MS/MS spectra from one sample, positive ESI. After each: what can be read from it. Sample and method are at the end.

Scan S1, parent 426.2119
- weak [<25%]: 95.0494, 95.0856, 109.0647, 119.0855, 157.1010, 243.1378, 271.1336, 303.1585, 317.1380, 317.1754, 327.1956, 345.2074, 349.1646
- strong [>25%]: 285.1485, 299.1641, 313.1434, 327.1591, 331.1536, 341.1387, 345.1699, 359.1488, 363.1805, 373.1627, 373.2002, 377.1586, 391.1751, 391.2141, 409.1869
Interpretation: Fragments with one fitting formula: 157.1010 C12H13+, 119.0855 C9H11+, 109.0647 C7H9O+, 95.0856 C7H11+, 95.0494 C6H7O+. Retention 434 s.

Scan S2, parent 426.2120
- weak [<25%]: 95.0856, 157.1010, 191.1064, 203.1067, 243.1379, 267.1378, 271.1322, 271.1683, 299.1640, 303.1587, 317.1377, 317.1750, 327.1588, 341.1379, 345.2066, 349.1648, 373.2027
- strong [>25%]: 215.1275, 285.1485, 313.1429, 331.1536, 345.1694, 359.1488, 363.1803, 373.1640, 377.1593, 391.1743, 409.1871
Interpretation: Fragments with one fitting formula: 157.1010 C12H13+, 95.0856 C7H11+. Retention 422 s.

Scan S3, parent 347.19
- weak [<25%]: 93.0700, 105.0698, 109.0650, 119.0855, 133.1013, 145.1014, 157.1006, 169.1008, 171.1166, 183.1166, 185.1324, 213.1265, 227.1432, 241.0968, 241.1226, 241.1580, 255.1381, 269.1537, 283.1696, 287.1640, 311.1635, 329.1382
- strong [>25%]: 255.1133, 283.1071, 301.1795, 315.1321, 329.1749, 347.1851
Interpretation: Fragments with one fitting formula: 171.1166 C13H15+, 169.1008 C13H13+, 145.1014 C11H13+, 133.1013 C10H13+, 119.0855 C9H11+, 109.0650 C7H9O+, 105.0698 C8H9+, 93.0700 C7H9+. Retention 431 s.

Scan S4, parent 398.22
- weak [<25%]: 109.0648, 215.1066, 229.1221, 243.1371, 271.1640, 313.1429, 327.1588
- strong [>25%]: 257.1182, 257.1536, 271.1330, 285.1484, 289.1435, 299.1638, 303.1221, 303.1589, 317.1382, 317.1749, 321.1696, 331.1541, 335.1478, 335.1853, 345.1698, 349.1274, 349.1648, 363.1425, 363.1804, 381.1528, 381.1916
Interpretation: Fragments with one fitting formula: 109.0648 C7H9O+. Retention 419 s.

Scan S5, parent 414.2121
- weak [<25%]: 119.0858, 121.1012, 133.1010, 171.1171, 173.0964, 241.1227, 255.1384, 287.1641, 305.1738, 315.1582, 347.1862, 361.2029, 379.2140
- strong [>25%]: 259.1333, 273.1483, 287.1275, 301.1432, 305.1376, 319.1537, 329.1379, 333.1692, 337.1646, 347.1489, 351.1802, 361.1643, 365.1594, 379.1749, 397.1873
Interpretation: Fragments with one fitting formula: 171.1171 C13H15+, 133.1010 C10H13+, 121.1012 C9H13+, 119.0858 C9H11+. Retention 433 s.

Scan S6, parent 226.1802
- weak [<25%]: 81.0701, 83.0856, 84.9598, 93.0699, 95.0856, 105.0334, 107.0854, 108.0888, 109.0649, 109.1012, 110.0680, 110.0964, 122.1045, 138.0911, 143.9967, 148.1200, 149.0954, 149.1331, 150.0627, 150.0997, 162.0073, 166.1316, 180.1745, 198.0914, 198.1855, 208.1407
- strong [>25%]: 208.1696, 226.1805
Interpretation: Fragments with one fitting formula: 138.0911 C8H12NO+, 110.0964 C7H12N+, 109.1012 C8H13+, 109.0649 C7H9O+, 107.0854 C8H11+, 95.0856 C7H11+, 83.0856 C6H11+, 81.0701 C6H9+. Retention 448 s.

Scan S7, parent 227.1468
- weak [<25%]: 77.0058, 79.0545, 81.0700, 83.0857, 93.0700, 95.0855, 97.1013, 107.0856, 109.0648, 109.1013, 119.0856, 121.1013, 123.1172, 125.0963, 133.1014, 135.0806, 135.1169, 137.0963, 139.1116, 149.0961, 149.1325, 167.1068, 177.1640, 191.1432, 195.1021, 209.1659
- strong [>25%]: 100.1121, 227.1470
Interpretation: Fragments with one fitting formula: 135.1169 C10H15+, 121.1013 C9H13+, 109.1013 C8H13+, 107.0856 C8H11+, 100.1121 C6H14N+, 95.0855 C7H11+, 93.0700 C7H9+, 83.0857 C6H11+, 81.0700 C6H9+. Retention 500 s.

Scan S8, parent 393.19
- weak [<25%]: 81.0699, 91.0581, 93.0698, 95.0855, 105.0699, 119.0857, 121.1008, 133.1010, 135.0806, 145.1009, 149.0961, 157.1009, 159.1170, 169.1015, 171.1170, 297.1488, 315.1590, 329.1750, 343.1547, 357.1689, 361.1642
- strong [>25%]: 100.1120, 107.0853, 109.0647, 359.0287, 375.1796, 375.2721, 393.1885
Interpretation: Fragments with one fitting formula: 171.1170 C13H15+, 169.1015 C13H13+, 159.1170 C12H15+, 157.1009 C12H13+, 149.0961 C10H13O+, 145.1009 C11H13+, 135.0806 C9H11O+, 133.1010 C10H13+, 121.1008 C9H13+, 119.0857 C9H11+, 109.0647 C7H9O+, 107.0853 C8H11+, 105.0699 C8H9+, 100.1120 C6H14N+, 95.0855 C7H11+, 93.0698 C7H9+, 81.0699 C6H9+. Retention 465 s.

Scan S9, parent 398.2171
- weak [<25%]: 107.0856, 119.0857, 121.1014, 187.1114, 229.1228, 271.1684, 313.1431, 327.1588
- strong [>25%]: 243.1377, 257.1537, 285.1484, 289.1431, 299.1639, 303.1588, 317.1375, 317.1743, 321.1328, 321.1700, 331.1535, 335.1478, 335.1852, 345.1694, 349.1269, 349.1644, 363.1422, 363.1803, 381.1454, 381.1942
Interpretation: Fragments with one fitting formula: 121.1014 C9H13+, 119.0857 C9H11+, 107.0856 C8H11+. Retention 444 s.

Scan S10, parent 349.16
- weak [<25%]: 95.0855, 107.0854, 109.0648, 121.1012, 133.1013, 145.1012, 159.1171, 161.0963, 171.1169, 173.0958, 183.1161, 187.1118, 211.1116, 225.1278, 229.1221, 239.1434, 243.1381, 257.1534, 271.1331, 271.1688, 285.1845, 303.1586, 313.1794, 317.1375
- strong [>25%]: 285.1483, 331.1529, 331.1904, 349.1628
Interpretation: Reads as calcium adduct ion (CaC14H31NO4S+). Retention 447 s.

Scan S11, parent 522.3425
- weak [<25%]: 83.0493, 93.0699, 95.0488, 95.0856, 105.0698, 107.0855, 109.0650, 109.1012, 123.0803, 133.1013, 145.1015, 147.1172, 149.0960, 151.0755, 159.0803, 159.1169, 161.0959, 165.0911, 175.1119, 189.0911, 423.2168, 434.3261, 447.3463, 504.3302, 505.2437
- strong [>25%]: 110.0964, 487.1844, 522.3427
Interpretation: Fragments with one fitting formula: 165.0911 C10H13O2+, 159.1169 C12H15+, 151.0755 C9H11O2+, 149.0960 C10H13O+, 147.1172 C11H15+, 145.1015 C11H13+, 133.1013 C10H13+, 123.0803 C8H11O+, 110.0964 C7H12N+, 109.1012 C8H13+, 109.0650 C7H9O+, 107.0855 C8H11+, 105.0698 C8H9+, 95.0856 C7H11+, 95.0488 C6H7O+, 93.0699 C7H9+, 83.0493 C5H7O+. Retention 421 s.

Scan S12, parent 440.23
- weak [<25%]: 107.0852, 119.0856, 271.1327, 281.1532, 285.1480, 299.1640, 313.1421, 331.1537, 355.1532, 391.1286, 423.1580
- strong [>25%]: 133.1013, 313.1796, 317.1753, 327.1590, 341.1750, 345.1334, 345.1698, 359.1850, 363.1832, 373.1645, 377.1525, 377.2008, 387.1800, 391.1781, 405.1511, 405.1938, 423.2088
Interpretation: Fragments with one fitting formula: 133.1013 C10H13+, 119.0856 C9H11+, 107.0852 C8H11+. Retention 425 s.

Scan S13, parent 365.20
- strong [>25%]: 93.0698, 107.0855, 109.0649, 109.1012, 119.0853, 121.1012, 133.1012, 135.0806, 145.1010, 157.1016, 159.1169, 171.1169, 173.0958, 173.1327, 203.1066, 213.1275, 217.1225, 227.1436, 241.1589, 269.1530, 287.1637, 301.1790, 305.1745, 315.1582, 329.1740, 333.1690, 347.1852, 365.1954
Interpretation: Reads as calcium adduct ion (CaC16H36NO3Cl+). Retention 480 s.

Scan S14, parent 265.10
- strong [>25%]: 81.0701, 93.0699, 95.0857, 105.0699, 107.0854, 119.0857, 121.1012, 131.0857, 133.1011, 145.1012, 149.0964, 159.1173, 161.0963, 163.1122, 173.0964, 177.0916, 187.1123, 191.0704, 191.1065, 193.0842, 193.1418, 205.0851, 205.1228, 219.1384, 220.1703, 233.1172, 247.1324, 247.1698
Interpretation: Fragments with one fitting formula: 163.1122 C11H15O+, 159.1173 C12H15+, 149.0964 C10H13O+, 145.1012 C11H13+, 133.1011 C10H13+, 131.0857 C10H11+, 121.1012 C9H13+, 119.0857 C9H11+, 107.0854 C8H11+, 105.0699 C8H9+, 95.0857 C7H11+, 93.0699 C7H9+, 81.0701 C6H9+. Retention 505 s.

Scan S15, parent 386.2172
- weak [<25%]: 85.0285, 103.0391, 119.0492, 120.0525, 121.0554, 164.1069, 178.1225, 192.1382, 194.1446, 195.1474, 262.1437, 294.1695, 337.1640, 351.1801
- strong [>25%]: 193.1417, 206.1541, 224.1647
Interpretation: Fragments with one fitting formula: 164.1069 C10H14NO+, 103.0391 C4H7O3+. Retention 468 s.

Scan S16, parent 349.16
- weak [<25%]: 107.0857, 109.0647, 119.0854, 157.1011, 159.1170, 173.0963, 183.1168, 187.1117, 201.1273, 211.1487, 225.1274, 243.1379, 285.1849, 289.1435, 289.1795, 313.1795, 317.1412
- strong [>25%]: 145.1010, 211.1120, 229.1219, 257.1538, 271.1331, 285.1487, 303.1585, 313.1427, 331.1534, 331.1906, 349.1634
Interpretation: Reads as calcium adduct ion (CaC14H31NO4S+). Retention 424 s.

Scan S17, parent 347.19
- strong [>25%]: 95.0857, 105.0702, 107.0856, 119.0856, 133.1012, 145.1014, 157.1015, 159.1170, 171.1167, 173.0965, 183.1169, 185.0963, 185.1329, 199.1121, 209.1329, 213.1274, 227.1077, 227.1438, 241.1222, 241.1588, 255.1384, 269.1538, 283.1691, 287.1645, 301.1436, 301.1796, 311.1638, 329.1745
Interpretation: Reads as calcium adduct ion (CaC16H34NO2Cl+). Retention 465 s.

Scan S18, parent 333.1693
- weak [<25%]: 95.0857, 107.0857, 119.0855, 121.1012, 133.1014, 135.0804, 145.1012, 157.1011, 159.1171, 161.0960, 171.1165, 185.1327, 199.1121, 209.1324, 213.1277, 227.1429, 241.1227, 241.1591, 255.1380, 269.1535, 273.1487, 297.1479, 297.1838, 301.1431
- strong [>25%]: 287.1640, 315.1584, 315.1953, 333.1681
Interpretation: Fragments with one fitting formula: 171.1165 C13H15+, 159.1171 C12H15+, 157.1011 C12H13+, 145.1012 C11H13+, 135.0804 C9H11O+, 133.1014 C10H13+, 121.1012 C9H13+, 119.0855 C9H11+, 107.0857 C8H11+, 95.0857 C7H11+. Retention 476 s.

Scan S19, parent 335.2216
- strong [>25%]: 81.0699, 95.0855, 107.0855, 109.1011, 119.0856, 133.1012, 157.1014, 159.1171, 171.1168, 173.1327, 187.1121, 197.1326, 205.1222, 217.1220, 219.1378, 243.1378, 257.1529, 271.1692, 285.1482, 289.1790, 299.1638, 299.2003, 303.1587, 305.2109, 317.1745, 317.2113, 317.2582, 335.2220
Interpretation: Fragments with one fitting formula: 173.1327 C13H17+, 171.1168 C13H15+, 159.1171 C12H15+, 157.1014 C12H13+, 133.1012 C10H13+, 119.0856 C9H11+, 109.1011 C8H13+, 107.0855 C8H11+, 95.0855 C7H11+, 81.0699 C6H9+. Retention 466 s.

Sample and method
Source given for the study: environmental samples
Mass spectrometer: Q Exactive
Setting: coral reef, Moorea
Extract: solid-phase extraction (PPL)
Material: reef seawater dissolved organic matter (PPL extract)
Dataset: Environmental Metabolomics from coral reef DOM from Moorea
